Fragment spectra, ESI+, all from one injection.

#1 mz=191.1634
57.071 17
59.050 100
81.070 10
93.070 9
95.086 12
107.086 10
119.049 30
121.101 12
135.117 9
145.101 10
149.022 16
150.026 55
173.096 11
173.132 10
Tentative composition C10H23O3+. Elutes at 505 s.
Structure candidates for C10H22O3 [M+H]+, most likely first: 1-(1-butoxypropan-2-yloxy)propan-2-ol, CCCCOCC(C)OCC(C)O: 26%; none of these: 74%
Peak formulas, by exact mass: 121.101 C9H13+ loss of CH10O3; 107.086 C8H11+ loss of C2H12O3; 95.086 C7H11+ loss of C3H12O3; 93.070 C7H9+ loss of C3H14O3; 81.070 C6H9+ loss of C4H14O3; 59.050 C3H7O+ loss of C7H16O2; 57.071 C4H9+ loss of C6H14O3

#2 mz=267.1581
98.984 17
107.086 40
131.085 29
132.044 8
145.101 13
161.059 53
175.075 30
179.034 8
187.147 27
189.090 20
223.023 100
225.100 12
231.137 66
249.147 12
Likely formula C15H22O4 ([M+H]+, ion C15H23O4+). Much of the strong signal is not assigned to this ion. Elutes at 506 s.

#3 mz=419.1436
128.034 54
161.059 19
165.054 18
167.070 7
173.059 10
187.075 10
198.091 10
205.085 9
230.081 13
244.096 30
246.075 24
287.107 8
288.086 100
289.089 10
Low-mass fragments fit 128.034 C5H6NO3+. Elutes at 494 s.

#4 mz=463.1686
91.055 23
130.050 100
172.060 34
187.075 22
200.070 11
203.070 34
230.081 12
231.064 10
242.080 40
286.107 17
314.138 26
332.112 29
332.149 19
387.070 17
Low-mass fragments fit 130.050 C5H8NO3+, 91.055 C7H7+. Possible markers: 91.055 (benzyl or tropylium). Ranked ion formulas (unconfirmed): C22H27N2O9+ 0.16. Elutes at 495 s.

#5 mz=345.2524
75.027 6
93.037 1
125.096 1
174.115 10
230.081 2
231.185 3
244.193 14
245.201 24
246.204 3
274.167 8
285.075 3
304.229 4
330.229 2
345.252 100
Likely formula C21H32N2O2 ([M+H]+, ion C21H33N2O2+). Elutes at 486 s.
Peak formulas, by exact mass: 345.252 C21H33N2O2+ (precursor); 330.229 C20H30N2O2+•; 274.167 C16H22N2O2+•; 245.201 C16H25N2+ loss of C5H8O2; 244.193 C16H24N2+•; 231.185 C15H23N2+ loss of C6H10O2; 174.115 C11H14N2+•; 125.096 C8H13O+

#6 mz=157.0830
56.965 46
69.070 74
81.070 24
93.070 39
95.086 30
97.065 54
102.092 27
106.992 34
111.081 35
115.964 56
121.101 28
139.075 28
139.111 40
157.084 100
Tentative composition C6H14NaO3+. A better scan would help confirm this. Elutes at 488 s.

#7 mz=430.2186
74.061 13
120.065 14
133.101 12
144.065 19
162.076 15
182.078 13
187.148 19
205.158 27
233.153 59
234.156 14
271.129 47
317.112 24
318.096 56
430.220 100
Likely Berkedrimane B, CC(=O)NC(C(=O)OC1CCC(C)(C)C2CC=C3C(=O)OCC3(O)C12C)C(C)C or a close isomer (C22H33NO6, [M+Na]+). Likely class: Naphthofurans. A better scan would help confirm this. Elutes at 505 s.
Peak formulas, by exact mass: 430.220 C22H33NNaO6+ (precursor); 318.096 C14H17NNaO6+ loss of C8H16; 271.129 C15H20NaO3+ loss of C7H13NO3; 233.153 C15H21O2+ loss of C7H12NNaO4; 205.158 C14H21O+; 187.148 C14H19+; 182.078 C7H13NNaO3+; 162.076 C6H12NO4+; 144.065 C6H10NO3+; 133.101 C10H13+; 120.065 C4H10NO3+; 74.061 C3H8NO+

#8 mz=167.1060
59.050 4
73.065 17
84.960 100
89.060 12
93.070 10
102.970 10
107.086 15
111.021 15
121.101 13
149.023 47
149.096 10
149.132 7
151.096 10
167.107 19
Likely formula C10H14O2 ([M+H]+, ion C10H15O2+). Much of the strong signal is not assigned to this ion. Elutes at 502 s.

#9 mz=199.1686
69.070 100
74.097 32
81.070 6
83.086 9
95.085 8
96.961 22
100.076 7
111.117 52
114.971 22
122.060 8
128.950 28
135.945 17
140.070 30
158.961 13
Likely formula C12H22O2 ([M+H]+, ion C12H23O2+). Elutes at 504 s.

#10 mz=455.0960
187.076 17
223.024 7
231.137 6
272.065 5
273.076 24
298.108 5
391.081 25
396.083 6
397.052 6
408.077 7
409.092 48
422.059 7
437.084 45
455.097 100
Tentative composition C23H19O10+. Elutes at 499 s.
Peak formulas, by exact mass: 455.097 C23H19O10+ (precursor); 437.084 C23H17O9+ loss of H2O; 409.092 C22H17O8+ loss of CH2O2; 396.083 C21H16O8+•; 391.081 C22H15O7+ loss of CH2O2 + H2O; 273.076 C15H13O5+ loss of C8H6O5; 223.024 C10H7O6+; 187.076 C12H11O2+

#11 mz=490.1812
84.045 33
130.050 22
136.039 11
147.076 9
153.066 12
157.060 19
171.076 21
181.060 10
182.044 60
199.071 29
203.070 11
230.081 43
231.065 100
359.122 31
Low-mass fragments fit 171.076 C7H11N2O3+, 157.060 C6H9N2O3+, 147.076 C5H11N2O3+, 130.050 C5H8NO3+, 84.045 C4H6NO+. Possible markers: 84.045 (glutamate or glutamine fragment). Elutes at 485 s.

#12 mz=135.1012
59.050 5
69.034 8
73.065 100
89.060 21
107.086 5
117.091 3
Likely 2-(2-Ethoxyethoxy)ethanol, CCOCCOCCO (C6H14O3, [M+H]+). Likely class: Organooxygen compounds. Elutes at 494 s.
Structure candidates for C6H14O3 [M+H]+, most likely first: 2-(2-Ethoxyethoxy)ethanol, CCOCCOCCO: 80%; none of these: 20%
Peak formulas, by exact mass: 89.060 C4H9O2+ loss of C2H6O; 73.065 C4H9O+ from *CCOCC; 69.034 C4H5O+ loss of C2H10O2; 59.050 C3H7O+ loss of C3H8O2

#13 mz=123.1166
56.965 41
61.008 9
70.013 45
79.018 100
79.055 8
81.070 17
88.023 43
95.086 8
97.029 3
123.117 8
Tentative composition C9H15+. Much of the strong signal is not assigned to this ion. Elutes at 502 s.

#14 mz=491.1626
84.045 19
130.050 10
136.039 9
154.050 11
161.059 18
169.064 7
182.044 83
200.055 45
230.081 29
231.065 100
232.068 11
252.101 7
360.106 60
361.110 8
Low-mass fragments fit 130.050 C5H8NO3+, 84.045 C4H6NO+. Possible markers: 84.045 (glutamate or glutamine fragment). Elutes at 494 s.

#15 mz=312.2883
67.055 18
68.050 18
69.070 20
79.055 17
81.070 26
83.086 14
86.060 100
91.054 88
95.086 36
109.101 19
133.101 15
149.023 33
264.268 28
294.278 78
Tentatively the lipid SPB 19:2;O2 (C19H37NO2, [M+H]+). Elutes at 502 s.
Peak formulas, by exact mass: 294.278 C19H36NO+ loss of H2O; 264.268 C18H34N+ loss of CH4O2; 133.101 C10H13+ loss of C9H25NO2; 109.101 C8H13+; 95.086 C7H11+; 91.054 C7H7+; 86.060 C4H8NO+; 83.086 C6H11+; 81.070 C6H9+; 79.055 C6H7+; 69.070 C5H9+; 68.050 C4H6N+; 67.055 C5H7+

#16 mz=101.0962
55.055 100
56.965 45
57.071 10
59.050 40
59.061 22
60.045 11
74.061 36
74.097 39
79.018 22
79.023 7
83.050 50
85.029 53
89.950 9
Tentative composition C6H13O+. A better scan would help confirm this. Elutes at 501 s.

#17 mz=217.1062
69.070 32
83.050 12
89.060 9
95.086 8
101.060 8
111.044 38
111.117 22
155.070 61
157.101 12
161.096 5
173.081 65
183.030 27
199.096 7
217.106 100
[M+H]+ of C10H16O5; best candidate, uncertain: Lactone G (AA-DEG), O=C1CCCCC(=O)OCCOCCO1. Elutes at 501 s.
Structure candidates, most likely first: Lactone G (AA-DEG), O=C1CCCCC(=O)OCCOCCO1 as [M+H]+: 63%; bis(2-hydroxyethyl) hexanedioate, O=C(CCCCC(=O)OCCO)OCCO as [M+H-H2O]+: 7%; 6-[2-(2-hydroxyethoxy)ethoxy]-6-oxohexanoic acid, O=C(O)CCCCC(=O)OCCOCCO as [M+H-H2O]+: 6%; none of these: 24%
Peak formulas, by exact mass: 217.106 C10H17O5+ (precursor); 199.096 C10H15O4+ loss of H2O; 173.081 C8H13O4+ loss of C2H4O; 155.070 C8H11O3+ loss of C2H6O2; 111.117 C8H15+ loss of C2H2O5; 111.044 C6H7O2+ loss of C4H10O3; 101.060 C5H9O2+ loss of C5H8O3; 95.086 C7H11+ loss of C3H6O5; 89.060 C4H9O2+ loss of C6H8O3; 83.050 C5H7O+ loss of C5H10O4; 69.070 C5H9+ loss of C5H8O5

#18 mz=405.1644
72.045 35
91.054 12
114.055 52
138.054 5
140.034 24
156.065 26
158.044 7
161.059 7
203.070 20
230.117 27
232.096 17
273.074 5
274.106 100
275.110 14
Ranked ion formulas (unconfirmed): C20H25N2O7+ 0.74. If right, neutral C20H24N2O7, [M+H]+. Assuming C20H25N2O7+: peaks explained: 274.106 C15H16NO4+, 273.074 C15H13O5+, 232.096 C13H14NO3+, 230.117 C14H16NO2+, 203.070 C12H11O3+, 161.059 C10H9O2+, 158.044 C6H8NO4+, 156.065 C7H10NO3+, 140.034 C6H6NO3+, 138.054 C7H8NO2+, 114.055 C5H8NO2+, 91.054 C7H7+, 72.045 C3H6NO+. Elutes at 490 s.

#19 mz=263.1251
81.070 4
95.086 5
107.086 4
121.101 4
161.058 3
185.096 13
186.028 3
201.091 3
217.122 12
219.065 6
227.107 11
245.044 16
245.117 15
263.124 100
Tentative composition C13H20NaO4+. Another ion of the same compound would help confirm this. Elutes at 499 s.

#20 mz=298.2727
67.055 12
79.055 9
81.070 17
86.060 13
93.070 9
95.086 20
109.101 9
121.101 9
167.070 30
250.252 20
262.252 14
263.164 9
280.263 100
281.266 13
Likely formula C18H35NO2 ([M+H]+, ion C18H36NO2+). Elutes at 490 s.
Peak formulas, by exact mass: 280.263 C18H34NO+ loss of H2O; 262.252 C18H32N+ loss of 2 H2O; 250.252 C17H32N+ loss of CH4O2; 121.101 C9H13+ loss of C9H23NO2; 109.101 C8H13+ loss of C10H23NO2; 95.086 C7H11+; 93.070 C7H9+; 86.060 C4H8NO+; 81.070 C6H9+; 79.055 C6H7+; 67.055 C5H7+

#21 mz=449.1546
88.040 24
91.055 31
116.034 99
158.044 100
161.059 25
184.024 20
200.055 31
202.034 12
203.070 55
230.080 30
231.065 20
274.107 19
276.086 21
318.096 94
Ranked ion formulas (unconfirmed): C21H25N2O9+ 0.53. If right, neutral C21H24N2O9, [M+H]+. Assuming C21H25N2O9+: main product ions: 318.096 C16H16NO6+, 276.086 C14H14NO5+, 274.107 C15H16NO4+, 231.065 C13H11O4+, 230.080 C13H12NO3+, 203.070 C12H11O3+, 202.034 C7H8NO6+, 200.055 C8H10NO5+, 184.024 C7H6NO5+, 161.059 C10H9O2+, 158.044 C6H8NO4+, 116.034 C4H6NO3+, 91.055 C7H7+, 88.040 C3H6NO2+. Elutes at 492 s.

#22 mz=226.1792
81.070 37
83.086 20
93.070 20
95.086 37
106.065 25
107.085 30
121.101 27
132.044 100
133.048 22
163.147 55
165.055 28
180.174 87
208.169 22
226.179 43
Composition C13H24NO2+; not identified further. Elutes at 507 s.
Peak formulas, by exact mass: 226.179 C13H24NO2+ (precursor); 208.169 C13H22NO+ loss of H2O; 180.174 C12H22N+ loss of CH2O2; 163.147 C12H19+ loss of CH5NO2; 121.101 C9H13+ loss of C4H11NO2; 107.085 C8H11+ loss of C5H13NO2; 106.065 C7H8N+ loss of C6H16O2; 95.086 C7H11+ loss of C6H13NO2; 93.070 C7H9+ loss of C6H15NO2; 83.086 C6H11+ loss of C7H13NO2; 81.070 C6H9+ loss of C7H15NO2

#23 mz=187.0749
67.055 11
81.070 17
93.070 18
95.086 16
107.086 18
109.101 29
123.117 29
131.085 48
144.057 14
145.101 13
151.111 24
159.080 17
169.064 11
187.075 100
Composition C12H11O2+; not identified further. Elutes at 485 s.

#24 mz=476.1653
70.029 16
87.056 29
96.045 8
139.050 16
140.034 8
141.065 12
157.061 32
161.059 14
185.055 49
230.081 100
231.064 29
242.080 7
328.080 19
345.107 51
Low-mass fragments fit 157.061 C6H9N2O3+, 141.065 C6H9N2O2+, 140.034 C6H6NO3+, 139.050 C6H7N2O2+, 96.045 C5H6NO+, 87.056 C3H7N2O+, 70.029 C3H4NO+. Ranked ion formulas (unconfirmed): C22H26N3O9+ 0.12. Elutes at 494 s.

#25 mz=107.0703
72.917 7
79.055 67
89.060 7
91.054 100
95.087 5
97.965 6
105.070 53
Composition C4H11O3+; not identified further. Much of the strong signal is not assigned to this ion. Elutes at 497 s.

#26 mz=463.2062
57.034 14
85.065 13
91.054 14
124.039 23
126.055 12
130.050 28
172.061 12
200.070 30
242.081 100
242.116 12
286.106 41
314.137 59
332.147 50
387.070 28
Low-mass fragments fit 130.050 C5H8NO3+, 124.039 C6H6NO2+, 91.054 C7H7+, 85.065 C5H9O+, 57.034 C3H5O+. Ranked ion formulas (unconfirmed): C23H31N2O8+ 0.47. Elutes at 492 s.

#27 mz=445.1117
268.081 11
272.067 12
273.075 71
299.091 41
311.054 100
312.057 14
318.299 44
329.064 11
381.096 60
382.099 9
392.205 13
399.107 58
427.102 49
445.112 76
Likely formula C22H20O10 ([M+H]+, ion C22H21O10+). Elutes at 491 s.
Peak formulas, by exact mass: 445.112 C22H21O10+ (precursor); 427.102 C22H19O9+ loss of H2O; 399.107 C21H19O8+ loss of CH2O2; 381.096 C21H17O7+ loss of CH2O2 + H2O; 329.064 C17H13O7+ loss of C5H8O3; 311.054 C17H11O6+ loss of C5H10O4; 299.091 C17H15O5+ loss of C5H6O5; 273.075 C15H13O5+ loss of C7H8O5; 272.067 C15H12O5+•

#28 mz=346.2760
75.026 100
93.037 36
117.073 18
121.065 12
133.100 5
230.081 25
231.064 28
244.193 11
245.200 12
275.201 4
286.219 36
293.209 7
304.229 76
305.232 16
Tentative composition C19H40NO2S+. A better scan would help confirm this. Elutes at 496 s.
Peak formulas, by exact mass: 304.229 C16H34NO2S+ loss of C3H6; 286.219 C16H32NOS+ loss of C3H8O; 133.100 C10H13+; 121.065 C8H9O+; 117.073 C6H13S+; 93.037 C3H9OS+; 75.026 C3H7S+

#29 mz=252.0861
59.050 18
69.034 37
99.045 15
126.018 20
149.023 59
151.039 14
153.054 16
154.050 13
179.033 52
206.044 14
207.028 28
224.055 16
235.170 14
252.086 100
Tentative composition C12H14NO5+. Elutes at 486 s.
Peak formulas, by exact mass: 252.086 C12H14NO5+ (precursor); 224.055 C10H10NO5+ loss of C2H4; 207.028 C10H7O5+ loss of C2H7N; 206.044 C10H8NO4+ loss of C2H6O; 179.033 C9H7O4+ loss of C3H7NO; 154.050 C7H8NO3+ loss of C5H6O2; 153.054 C8H9O3+ loss of C4H5NO2; 151.039 C8H7O3+ loss of C4H7NO2; 149.023 C8H5O3+ loss of C4H9NO2; 126.018 C5H4NO3+ loss of C7H10O2; 99.045 C5H7O2+ loss of C7H7NO3; 69.034 C4H5O+ loss of C8H9NO4; 59.050 C3H7O+ loss of C9H7NO4

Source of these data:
Organisms in the study include: Bacteria, Fungi
Acquired on: Q Exactive Plus
Study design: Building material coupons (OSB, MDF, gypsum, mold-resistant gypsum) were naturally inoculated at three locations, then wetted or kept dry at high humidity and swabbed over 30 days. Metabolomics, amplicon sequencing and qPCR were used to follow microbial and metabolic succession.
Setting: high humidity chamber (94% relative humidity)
Material: building material coupon swab
Data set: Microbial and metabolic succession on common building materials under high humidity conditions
Tags: metabolomics, built environment
